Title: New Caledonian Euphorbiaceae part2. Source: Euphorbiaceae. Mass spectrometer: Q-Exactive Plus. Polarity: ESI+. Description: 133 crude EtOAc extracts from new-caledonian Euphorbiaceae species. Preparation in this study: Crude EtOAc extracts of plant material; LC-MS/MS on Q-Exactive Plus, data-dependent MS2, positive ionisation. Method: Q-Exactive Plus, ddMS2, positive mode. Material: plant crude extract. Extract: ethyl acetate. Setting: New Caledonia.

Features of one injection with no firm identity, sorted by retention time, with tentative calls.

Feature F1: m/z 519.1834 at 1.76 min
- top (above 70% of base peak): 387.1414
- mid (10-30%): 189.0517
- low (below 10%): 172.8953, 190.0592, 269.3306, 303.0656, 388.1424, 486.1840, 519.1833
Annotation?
No confident match or formula.

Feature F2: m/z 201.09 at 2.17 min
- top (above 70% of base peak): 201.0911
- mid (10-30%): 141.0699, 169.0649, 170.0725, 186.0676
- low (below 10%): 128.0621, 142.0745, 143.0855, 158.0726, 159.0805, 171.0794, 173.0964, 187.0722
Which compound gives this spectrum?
Small ions: 143.0855 C11H11+, 141.0699 C11H9+.

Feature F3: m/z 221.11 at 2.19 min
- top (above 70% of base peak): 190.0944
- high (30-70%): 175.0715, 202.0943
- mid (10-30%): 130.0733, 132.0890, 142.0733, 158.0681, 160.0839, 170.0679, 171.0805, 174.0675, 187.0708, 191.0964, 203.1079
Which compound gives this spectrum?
No confident match or formula.
